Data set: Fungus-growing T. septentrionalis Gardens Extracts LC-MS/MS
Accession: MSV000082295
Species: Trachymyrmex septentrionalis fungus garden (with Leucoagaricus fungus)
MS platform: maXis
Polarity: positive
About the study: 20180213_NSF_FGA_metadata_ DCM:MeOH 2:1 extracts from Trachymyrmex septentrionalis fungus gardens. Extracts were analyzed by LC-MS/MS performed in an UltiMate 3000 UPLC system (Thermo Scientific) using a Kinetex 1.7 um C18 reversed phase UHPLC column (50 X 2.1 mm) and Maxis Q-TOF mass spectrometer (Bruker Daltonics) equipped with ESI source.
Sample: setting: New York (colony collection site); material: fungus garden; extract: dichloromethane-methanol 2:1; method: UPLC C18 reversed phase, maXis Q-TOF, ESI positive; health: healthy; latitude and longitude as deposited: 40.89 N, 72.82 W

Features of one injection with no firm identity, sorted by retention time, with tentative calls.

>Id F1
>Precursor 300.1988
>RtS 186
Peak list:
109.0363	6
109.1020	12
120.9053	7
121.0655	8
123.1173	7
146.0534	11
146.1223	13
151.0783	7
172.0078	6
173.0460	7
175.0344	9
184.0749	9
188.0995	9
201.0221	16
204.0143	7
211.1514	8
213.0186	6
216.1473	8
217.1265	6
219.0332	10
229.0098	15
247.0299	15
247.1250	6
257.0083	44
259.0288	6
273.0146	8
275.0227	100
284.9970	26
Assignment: Small ions: 123.1173 C9H15+, 121.0655 C8H9O+, 109.1020 C8H13+. Formula: undetermined. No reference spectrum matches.

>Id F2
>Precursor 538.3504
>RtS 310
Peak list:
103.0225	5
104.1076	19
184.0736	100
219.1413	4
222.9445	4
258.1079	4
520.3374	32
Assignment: Peaks explained: 520.3374 C26H51NO7P+, 184.0736 C5H15NO4P+, 104.1076 C5H14NO+. Likely the lipid LPC 18:1;O (C26H52NO8P, [M+H]+).

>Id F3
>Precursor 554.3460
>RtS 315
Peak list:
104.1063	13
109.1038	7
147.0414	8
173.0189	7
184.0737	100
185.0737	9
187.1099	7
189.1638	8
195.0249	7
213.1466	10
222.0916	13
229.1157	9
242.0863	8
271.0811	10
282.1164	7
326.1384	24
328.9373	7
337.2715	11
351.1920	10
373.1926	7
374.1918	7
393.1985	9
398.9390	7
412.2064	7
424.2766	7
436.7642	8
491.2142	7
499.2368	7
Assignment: Fragments: 326.1384 C12H25NO7P+, 222.0916 C15H12NO+, 184.0737 C5H15NO4P+, 104.1063 C5H14NO+. Ion C26H53NO9P+, likely [M+H]+ of C26H52NO9P; structure open. Class: Glycerophospholipids.

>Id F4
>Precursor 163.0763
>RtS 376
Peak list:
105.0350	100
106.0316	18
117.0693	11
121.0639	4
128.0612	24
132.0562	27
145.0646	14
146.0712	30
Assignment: Fragments: 145.0646 C10H9O+, 121.0639 C8H9O+, 117.0693 C9H9+. The ion is C10H11O2+.

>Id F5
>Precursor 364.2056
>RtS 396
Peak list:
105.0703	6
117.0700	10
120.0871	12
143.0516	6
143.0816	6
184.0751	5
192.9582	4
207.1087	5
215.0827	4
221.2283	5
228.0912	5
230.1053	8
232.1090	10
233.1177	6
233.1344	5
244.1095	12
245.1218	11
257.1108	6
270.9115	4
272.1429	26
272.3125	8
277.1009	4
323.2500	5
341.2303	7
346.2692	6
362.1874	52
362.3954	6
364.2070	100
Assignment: Main product ions: 272.1429 C20H18N+, 117.0700 C9H9+, 105.0703 C8H9+. Ion formula probably C27H26N+.

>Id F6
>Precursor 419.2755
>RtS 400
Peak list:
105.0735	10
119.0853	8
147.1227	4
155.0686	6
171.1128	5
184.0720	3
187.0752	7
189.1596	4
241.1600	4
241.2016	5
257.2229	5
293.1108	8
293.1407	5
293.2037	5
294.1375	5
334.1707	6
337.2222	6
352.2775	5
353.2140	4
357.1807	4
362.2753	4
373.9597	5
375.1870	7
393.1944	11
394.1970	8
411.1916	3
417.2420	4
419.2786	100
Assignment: Mass differences fit C6H10O5 to 257.2229. Small ions: 119.0853 C9H11+. Formula: undetermined. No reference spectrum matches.

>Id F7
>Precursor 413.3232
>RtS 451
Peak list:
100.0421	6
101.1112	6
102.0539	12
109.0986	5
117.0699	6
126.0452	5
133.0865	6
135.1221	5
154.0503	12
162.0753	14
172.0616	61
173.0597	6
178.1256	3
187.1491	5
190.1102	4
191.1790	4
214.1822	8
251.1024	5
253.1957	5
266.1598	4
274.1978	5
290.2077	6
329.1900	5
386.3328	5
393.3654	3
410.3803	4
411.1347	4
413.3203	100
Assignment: Small ions: 117.0699 C9H9+, 102.0539 C4H8NO2+. Formula: undetermined. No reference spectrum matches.

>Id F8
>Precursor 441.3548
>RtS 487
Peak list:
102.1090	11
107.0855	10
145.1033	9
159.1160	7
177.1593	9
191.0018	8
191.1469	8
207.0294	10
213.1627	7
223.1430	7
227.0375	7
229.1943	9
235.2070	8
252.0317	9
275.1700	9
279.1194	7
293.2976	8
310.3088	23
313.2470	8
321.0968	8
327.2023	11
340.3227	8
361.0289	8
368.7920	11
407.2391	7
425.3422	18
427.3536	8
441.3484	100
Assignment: Small ions: 107.0855 C8H11+. Formula: undetermined. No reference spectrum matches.

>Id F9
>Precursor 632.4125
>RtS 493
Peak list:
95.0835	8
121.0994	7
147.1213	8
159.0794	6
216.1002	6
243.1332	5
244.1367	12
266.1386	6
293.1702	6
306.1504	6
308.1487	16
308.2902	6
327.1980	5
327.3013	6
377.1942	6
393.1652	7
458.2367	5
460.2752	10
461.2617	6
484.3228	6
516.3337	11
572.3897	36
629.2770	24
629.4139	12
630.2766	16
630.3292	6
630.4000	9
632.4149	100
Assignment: Mass differences fit C2H4O2 to 572.3897. Formula: undetermined. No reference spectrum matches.

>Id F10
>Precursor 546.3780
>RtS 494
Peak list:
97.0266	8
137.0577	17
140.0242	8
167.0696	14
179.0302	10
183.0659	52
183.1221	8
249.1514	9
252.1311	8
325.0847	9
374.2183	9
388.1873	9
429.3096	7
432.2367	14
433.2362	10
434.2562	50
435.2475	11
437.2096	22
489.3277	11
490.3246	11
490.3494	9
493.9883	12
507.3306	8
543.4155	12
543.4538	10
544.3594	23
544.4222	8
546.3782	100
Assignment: Tentative formulas, best first: C32H52NO6+ (51% of fragment height). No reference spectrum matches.

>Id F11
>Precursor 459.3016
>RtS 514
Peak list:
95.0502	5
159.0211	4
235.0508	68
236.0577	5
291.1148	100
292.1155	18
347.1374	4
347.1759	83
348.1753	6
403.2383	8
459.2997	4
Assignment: Fragments: 403.2383 C24H36O3P+, 347.1759 C20H28O3P+, 291.1148 C16H20O3P+, 235.0508 C12H12O3P+. Ion C28H44O3P+, likely [M+H]+ of C28H43O3P; structure open.
Possible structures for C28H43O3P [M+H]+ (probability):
  bis(2,4-ditert-butylphenyl) hydrogen phosphite, CC(C)(C)c1ccc(OP(O)Oc2ccc(C(C)(C)C)cc2C(C)(C)C)c(C(C)(C)C)c1 (0.49)
  bis(3,5-ditert-butylphenyl) hydrogen phosphite, CC(C)(C)c1cc(OP(O)Oc2cc(C(C)(C)C)cc(C(C)(C)C)c2)cc(C(C)(C)C)c1 (0.03)
  bis(3,4-ditert-butylphenyl) hydrogen phosphite, CC(C)(C)c1ccc(OP(O)Oc2ccc(C(C)(C)C)c(C(C)(C)C)c2)cc1C(C)(C)C (0.03)
  not listed (0.45)

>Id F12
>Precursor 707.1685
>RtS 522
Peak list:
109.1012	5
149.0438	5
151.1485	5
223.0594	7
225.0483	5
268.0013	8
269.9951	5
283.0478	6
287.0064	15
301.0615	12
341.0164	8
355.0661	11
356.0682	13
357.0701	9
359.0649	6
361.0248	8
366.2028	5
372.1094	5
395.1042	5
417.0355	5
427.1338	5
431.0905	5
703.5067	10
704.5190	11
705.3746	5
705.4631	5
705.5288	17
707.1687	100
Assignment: Small ions: 151.1485 C11H19+, 109.1012 C8H13+. Formula: undetermined. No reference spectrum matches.

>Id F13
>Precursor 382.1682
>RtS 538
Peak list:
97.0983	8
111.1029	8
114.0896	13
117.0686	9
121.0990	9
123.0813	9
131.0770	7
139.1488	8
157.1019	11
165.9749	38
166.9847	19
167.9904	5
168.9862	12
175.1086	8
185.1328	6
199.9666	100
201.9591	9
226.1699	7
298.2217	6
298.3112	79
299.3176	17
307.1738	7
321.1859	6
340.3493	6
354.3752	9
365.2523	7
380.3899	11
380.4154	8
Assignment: Small ions: 157.1019 C12H13+, 139.1488 C10H19+, 123.0813 C8H11O+. Formula: undetermined. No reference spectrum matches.

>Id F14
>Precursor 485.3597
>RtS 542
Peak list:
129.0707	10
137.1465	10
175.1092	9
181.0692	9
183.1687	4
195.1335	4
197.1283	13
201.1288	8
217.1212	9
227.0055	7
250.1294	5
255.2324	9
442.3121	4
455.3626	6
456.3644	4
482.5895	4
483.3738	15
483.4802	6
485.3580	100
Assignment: The ion is C29H50NaO4+. Another ion of the same compound would help confirm this.

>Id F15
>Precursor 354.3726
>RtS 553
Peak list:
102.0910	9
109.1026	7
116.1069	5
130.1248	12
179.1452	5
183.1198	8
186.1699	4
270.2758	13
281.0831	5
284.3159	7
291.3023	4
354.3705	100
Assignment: Fragments: 116.1069 C6H14NO+, 109.1026 C8H13+, 102.0910 C5H12NO+. Ion formula probably C23H48NO+.

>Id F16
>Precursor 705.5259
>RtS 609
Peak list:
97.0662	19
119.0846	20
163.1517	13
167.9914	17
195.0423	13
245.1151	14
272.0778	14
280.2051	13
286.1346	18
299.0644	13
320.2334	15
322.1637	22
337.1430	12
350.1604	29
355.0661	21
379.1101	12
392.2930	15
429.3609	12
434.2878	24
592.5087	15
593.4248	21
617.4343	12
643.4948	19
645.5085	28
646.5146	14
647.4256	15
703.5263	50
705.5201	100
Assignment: Mass differences fit C2H4O2 to 645.5085. Small ions: 97.0662 C6H9O+. Formula: undetermined. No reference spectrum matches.

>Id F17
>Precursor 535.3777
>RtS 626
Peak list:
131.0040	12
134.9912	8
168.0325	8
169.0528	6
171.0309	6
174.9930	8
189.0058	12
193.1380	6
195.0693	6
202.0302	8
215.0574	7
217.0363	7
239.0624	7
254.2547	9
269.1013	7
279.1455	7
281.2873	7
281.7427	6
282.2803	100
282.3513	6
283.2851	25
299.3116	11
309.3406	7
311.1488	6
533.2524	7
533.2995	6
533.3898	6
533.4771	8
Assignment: Tentative formulas, best first: C27H55N2O6S+ (78% of fragment height). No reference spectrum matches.
